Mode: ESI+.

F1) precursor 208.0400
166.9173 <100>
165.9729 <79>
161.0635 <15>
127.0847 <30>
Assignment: Likely inorganic or metal-containing ion. This scan alone may not settle the call. Estimated probability 0.70. RT = 23.3 min

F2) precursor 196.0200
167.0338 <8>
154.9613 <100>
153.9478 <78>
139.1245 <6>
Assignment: Likely inorganic or metal-containing ion. Estimated probability 0.80. RT = 23.3 min

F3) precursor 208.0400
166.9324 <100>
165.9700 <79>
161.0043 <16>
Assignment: Likely inorganic or metal-containing ion. This scan alone may not settle the call. Estimated probability 0.78. RT = 23.3 min

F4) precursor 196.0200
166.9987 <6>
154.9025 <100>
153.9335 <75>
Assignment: Likely inorganic or metal-containing ion. This scan alone may not settle the call. Estimated probability 0.78. RT = 23.3 min

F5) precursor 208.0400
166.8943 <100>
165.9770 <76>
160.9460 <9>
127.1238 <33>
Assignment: Likely inorganic or metal-containing ion. This scan alone may not settle the call. Estimated probability 0.74. RT = 23.3 min

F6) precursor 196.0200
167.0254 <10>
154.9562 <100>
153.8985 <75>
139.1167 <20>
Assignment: Likely inorganic or metal-containing ion. This scan alone may not settle the call. Estimated probability 0.78. RT = 23.3 min

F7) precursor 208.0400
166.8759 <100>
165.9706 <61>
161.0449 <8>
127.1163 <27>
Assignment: Likely inorganic or metal-containing ion. This scan alone may not settle the call. Estimated probability 0.77. RT = 23.3 min

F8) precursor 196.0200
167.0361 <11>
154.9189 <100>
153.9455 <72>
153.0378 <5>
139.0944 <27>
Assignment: Likely inorganic or metal-containing ion. Estimated probability 0.80. RT = 23.4 min

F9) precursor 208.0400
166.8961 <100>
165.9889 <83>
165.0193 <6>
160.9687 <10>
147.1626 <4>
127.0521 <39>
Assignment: Likely inorganic or metal-containing ion. This scan alone may not settle the call. Estimated probability 0.78. RT = 23.4 min

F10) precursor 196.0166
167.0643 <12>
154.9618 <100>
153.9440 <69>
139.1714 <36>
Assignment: Likely inorganic or metal-containing ion. Estimated probability 0.80. RT = 23.4 min

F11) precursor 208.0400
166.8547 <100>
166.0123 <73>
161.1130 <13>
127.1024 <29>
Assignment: Likely inorganic or metal-containing ion. This scan alone may not settle the call. Estimated probability 0.78. RT = 23.4 min

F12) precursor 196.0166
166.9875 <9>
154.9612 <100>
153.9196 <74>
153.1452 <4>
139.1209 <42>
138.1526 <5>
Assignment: Likely inorganic or metal-containing ion. This scan alone may not settle the call. Estimated probability 0.78. RT = 23.4 min

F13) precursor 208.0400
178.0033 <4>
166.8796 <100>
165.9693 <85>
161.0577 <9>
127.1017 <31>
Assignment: Likely inorganic or metal-containing ion. Estimated probability 0.80. RT = 23.4 min

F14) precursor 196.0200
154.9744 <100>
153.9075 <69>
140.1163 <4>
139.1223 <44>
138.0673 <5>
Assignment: Likely inorganic or metal-containing ion. This scan alone may not settle the call. Estimated probability 0.78. RT = 23.4 min

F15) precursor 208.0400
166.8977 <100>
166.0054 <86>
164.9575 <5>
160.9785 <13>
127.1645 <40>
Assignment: Likely inorganic or metal-containing ion. This scan alone may not settle the call. Estimated probability 0.78. RT = 23.4 min

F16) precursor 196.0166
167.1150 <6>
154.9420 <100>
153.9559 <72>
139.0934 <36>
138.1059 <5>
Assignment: Likely inorganic or metal-containing ion. Estimated probability 0.80. RT = 23.4 min

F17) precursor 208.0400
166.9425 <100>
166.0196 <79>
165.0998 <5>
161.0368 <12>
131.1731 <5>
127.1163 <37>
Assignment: Likely inorganic or metal-containing ion. This scan alone may not settle the call. Estimated probability 0.67. RT = 23.4 min

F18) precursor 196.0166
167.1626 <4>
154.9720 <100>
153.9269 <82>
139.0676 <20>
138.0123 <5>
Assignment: Likely inorganic or metal-containing ion. This scan alone may not settle the call. Estimated probability 0.78. RT = 23.5 min

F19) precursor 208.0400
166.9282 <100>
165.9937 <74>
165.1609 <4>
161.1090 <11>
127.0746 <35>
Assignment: Likely inorganic or metal-containing ion. This scan alone may not settle the call. Estimated probability 0.78. RT = 23.5 min

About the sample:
Organism or sample type: Thalassiosira pseudonana
Instrument: Thermo Scientific LTQ FT Ultra
Run details: extract: 90:10 water:acetonitrile; method: reverse phase LC, LTQ FT Ultra, ESI positive
Study: MetaboLights MTBLS144 - GNPS Dissolved organic matter produced by Thalassiosira pseudonana
Repository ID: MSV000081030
